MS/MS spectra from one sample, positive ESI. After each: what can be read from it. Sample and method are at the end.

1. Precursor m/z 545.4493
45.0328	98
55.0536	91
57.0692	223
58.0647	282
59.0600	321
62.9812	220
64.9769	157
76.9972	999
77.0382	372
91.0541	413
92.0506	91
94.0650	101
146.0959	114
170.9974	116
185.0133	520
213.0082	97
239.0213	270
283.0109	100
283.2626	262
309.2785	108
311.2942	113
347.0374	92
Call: Small ions: 94.0650 C6H8N+, 91.0541 C7H7+, 77.0382 C6H5+, 59.0600 C2H7N2+, 58.0647 C3H8N+. Often a marker: 91.0541 (benzyl or tropylium); isomers are possible. Elutes at 1278 s.

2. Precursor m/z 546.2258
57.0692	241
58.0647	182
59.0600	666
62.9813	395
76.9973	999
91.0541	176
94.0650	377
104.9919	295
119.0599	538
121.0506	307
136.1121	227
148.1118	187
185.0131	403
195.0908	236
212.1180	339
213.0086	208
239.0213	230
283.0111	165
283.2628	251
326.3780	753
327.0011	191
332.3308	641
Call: Small ions: 148.1118 C10H14N+, 136.1121 C9H14N+, 94.0650 C6H8N+, 91.0541 C7H7+, 59.0600 C2H7N2+, 58.0647 C3H8N+. Often a marker: 91.0541 (benzyl or tropylium); isomers are possible. Elutes at 1277 s.

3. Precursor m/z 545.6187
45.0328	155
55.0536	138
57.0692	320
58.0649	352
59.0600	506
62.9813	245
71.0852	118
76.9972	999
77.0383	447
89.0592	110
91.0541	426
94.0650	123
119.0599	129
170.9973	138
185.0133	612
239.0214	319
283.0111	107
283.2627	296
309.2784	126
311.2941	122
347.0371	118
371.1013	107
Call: Small ions: 94.0650 C6H8N+, 91.0541 C7H7+, 77.0383 C6H5+, 71.0852 C5H11+, 59.0600 C2H7N2+, 58.0649 C3H8N+. Often a marker: 91.0541 (benzyl or tropylium); isomers are possible. Elutes at 1276 s.

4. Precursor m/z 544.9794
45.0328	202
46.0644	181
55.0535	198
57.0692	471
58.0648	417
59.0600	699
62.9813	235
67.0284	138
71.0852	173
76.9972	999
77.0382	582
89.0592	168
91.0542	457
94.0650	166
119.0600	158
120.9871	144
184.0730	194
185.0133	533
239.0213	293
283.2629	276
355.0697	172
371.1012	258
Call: Small ions: 119.0600 C7H7N2+, 94.0650 C6H8N+, 91.0542 C7H7+, 77.0382 C6H5+, 71.0852 C5H11+, 59.0600 C2H7N2+, 58.0648 C3H8N+. Often a marker: 91.0542 (benzyl or tropylium); isomers are possible. Elutes at 1273 s.

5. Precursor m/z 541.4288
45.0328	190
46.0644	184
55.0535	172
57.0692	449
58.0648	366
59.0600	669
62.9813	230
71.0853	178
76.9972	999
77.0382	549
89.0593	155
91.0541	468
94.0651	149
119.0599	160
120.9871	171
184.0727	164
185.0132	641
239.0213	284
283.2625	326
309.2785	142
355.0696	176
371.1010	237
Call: Small ions: 94.0651 C6H8N+, 91.0541 C7H7+, 77.0382 C6H5+, 71.0853 C5H11+, 59.0600 C2H7N2+, 58.0648 C3H8N+. Often a marker: 91.0541 (benzyl or tropylium); isomers are possible. Elutes at 1274 s.

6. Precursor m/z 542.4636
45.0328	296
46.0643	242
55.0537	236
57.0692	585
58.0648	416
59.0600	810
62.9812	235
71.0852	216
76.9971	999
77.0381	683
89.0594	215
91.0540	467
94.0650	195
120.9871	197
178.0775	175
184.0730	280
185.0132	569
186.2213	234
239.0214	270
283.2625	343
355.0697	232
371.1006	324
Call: Small ions: 94.0650 C6H8N+, 91.0540 C7H7+, 89.0594 C4H9O2+, 71.0852 C5H11+, 59.0600 C2H7N2+, 58.0648 C3H8N+. Often a marker: 91.0540 (benzyl or tropylium), 89.0594 (polyethylene glycol unit); isomers are possible. Elutes at 1271 s.

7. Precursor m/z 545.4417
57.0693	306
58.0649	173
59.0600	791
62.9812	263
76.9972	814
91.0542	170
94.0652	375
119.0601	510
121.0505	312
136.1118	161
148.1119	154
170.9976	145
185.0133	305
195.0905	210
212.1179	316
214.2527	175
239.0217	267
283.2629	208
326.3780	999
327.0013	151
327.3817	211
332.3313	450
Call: Small ions: 148.1119 C10H14N+, 136.1118 C9H14N+, 119.0601 C7H7N2+, 94.0652 C6H8N+, 91.0542 C7H7+, 59.0600 C2H7N2+, 58.0649 C3H8N+. Often a marker: 91.0542 (benzyl or tropylium); isomers are possible. Elutes at 1275 s.

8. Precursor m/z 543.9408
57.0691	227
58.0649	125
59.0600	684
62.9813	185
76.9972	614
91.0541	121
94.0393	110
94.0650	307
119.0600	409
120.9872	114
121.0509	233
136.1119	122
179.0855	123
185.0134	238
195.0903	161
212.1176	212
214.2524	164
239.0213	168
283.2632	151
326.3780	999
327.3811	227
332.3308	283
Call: Small ions: 136.1119 C9H14N+, 94.0650 C6H8N+, 91.0541 C7H7+, 59.0600 C2H7N2+, 58.0649 C3H8N+. Elutes at 1273 s.

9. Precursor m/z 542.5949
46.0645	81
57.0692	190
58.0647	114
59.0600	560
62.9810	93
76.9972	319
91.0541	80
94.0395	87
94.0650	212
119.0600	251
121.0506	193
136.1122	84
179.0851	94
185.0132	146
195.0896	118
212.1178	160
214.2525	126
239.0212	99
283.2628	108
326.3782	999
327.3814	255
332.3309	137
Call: Small ions: 136.1122 C9H14N+, 119.0600 C7H7N2+, 94.0650 C6H8N+, 91.0541 C7H7+, 59.0600 C2H7N2+. Elutes at 1271 s.

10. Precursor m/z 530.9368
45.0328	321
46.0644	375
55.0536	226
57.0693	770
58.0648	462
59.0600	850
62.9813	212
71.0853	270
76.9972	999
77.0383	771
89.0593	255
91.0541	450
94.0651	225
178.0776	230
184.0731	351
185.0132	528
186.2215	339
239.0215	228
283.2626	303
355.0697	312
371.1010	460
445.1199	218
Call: Small ions: 94.0651 C6H8N+, 91.0541 C7H7+, 77.0383 C6H5+, 71.0853 C5H11+, 59.0600 C2H7N2+, 58.0648 C3H8N+. Often a marker: 91.0541 (benzyl or tropylium); isomers are possible. Elutes at 1269 s.

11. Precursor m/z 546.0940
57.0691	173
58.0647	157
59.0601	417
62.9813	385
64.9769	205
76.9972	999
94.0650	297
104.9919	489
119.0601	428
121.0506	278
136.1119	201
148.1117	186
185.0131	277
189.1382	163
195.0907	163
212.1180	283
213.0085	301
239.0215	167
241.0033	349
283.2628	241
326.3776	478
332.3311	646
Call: Small ions: 136.1119 C9H14N+, 119.0601 C7H7N2+, 94.0650 C6H8N+, 59.0601 C2H7N2+, 58.0647 C3H8N+. Elutes at 1280 s.

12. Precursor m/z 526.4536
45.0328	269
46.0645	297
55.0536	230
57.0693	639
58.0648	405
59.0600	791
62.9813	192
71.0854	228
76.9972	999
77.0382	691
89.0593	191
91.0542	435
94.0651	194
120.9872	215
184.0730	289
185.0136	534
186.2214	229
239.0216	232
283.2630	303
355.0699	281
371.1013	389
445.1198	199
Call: Small ions: 94.0651 C6H8N+, 91.0542 C7H7+, 77.0382 C6H5+, 71.0854 C5H11+, 59.0600 C2H7N2+, 58.0648 C3H8N+. Often a marker: 91.0542 (benzyl or tropylium); isomers are possible. Elutes at 1271 s.

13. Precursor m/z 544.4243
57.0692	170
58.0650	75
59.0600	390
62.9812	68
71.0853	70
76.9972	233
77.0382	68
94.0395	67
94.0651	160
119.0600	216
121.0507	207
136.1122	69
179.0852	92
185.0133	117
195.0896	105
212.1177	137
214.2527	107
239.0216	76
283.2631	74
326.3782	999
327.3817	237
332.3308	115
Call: Small ions: 136.1122 C9H14N+, 94.0651 C6H8N+, 77.0382 C6H5+, 71.0853 C5H11+, 59.0600 C2H7N2+, 58.0650 C3H8N+. Elutes at 1270 s.

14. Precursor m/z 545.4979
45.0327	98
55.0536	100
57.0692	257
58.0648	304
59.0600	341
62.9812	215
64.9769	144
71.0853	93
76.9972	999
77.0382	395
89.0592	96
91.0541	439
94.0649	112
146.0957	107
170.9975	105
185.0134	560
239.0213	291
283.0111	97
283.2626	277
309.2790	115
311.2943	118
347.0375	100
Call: Small ions: 94.0649 C6H8N+, 91.0541 C7H7+, 77.0382 C6H5+, 71.0853 C5H11+, 59.0600 C2H7N2+, 58.0648 C3H8N+. Often a marker: 91.0541 (benzyl or tropylium); isomers are possible. Elutes at 1278 s.

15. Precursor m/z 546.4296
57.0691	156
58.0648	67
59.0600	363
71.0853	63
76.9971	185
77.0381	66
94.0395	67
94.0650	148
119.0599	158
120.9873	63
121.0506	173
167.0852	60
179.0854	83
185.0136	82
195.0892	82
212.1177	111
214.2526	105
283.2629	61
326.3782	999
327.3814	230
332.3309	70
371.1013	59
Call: Small ions: 94.0650 C6H8N+, 71.0853 C5H11+, 59.0600 C2H7N2+, 58.0648 C3H8N+. Elutes at 1269 s.

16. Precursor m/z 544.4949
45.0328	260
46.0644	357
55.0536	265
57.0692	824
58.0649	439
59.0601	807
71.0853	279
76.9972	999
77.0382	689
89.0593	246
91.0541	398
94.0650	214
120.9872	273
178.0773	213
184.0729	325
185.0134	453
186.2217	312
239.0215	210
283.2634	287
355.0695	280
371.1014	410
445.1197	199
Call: Small ions: 94.0650 C6H8N+, 91.0541 C7H7+, 89.0593 C4H9O2+, 77.0382 C6H5+, 71.0853 C5H11+, 59.0601 C2H7N2+, 58.0649 C3H8N+. Often a marker: 91.0541 (benzyl or tropylium), 89.0593 (polyethylene glycol unit); isomers are possible. Elutes at 1268 s.

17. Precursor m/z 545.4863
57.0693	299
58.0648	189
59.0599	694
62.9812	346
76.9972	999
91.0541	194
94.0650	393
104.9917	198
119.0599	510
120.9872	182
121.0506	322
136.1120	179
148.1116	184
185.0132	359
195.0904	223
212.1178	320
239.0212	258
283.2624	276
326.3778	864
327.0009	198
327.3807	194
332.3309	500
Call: Small ions: 136.1120 C9H14N+, 94.0650 C6H8N+, 91.0541 C7H7+, 58.0648 C3H8N+. Often a marker: 91.0541 (benzyl or tropylium); isomers are possible. Elutes at 1276 s.

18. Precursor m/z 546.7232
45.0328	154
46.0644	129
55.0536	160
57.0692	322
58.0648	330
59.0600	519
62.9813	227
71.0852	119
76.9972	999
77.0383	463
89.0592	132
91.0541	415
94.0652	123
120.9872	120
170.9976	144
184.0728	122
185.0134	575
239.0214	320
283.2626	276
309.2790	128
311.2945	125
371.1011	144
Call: Small ions: 94.0652 C6H8N+, 91.0541 C7H7+, 77.0383 C6H5+, 71.0852 C5H11+, 59.0600 C2H7N2+, 58.0648 C3H8N+. Often a marker: 91.0541 (benzyl or tropylium); isomers are possible. Elutes at 1275 s.

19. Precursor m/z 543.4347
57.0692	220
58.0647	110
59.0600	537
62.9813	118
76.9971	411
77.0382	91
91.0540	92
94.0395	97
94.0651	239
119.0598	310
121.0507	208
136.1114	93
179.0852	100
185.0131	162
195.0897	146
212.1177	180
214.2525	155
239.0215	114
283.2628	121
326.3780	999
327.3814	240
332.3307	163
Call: Small ions: 94.0651 C6H8N+, 91.0540 C7H7+, 77.0382 C6H5+, 59.0600 C2H7N2+, 58.0647 C3H8N+. Elutes at 1272 s.

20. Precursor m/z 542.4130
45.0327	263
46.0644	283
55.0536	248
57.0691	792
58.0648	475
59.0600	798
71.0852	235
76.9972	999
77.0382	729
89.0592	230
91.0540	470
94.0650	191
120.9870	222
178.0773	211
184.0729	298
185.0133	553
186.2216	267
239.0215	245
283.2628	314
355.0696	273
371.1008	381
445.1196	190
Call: Small ions: 94.0650 C6H8N+, 91.0540 C7H7+, 71.0852 C5H11+, 59.0600 C2H7N2+, 58.0648 C3H8N+. Often a marker: 91.0540 (benzyl or tropylium); isomers are possible. Elutes at 1270 s.

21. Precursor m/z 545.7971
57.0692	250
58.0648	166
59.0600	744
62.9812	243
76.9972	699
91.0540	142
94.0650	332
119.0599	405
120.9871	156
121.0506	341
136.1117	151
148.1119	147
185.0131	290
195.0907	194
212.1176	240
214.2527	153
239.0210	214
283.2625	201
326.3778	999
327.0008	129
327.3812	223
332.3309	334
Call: Small ions: 148.1119 C10H14N+, 136.1117 C9H14N+, 94.0650 C6H8N+, 91.0540 C7H7+, 59.0600 C2H7N2+, 58.0648 C3H8N+. Elutes at 1274 s.

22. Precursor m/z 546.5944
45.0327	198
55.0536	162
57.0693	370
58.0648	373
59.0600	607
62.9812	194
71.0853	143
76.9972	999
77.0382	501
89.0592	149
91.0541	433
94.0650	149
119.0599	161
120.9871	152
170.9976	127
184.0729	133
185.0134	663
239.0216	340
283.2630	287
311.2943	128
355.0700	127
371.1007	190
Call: Small ions: 94.0650 C6H8N+, 91.0541 C7H7+, 77.0382 C6H5+, 71.0853 C5H11+, 59.0600 C2H7N2+, 58.0648 C3H8N+. Often a marker: 91.0541 (benzyl or tropylium); isomers are possible. Elutes at 1274 s.

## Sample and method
Source given for the study: Water
Method: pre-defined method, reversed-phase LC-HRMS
Material: river water passive sampler extract
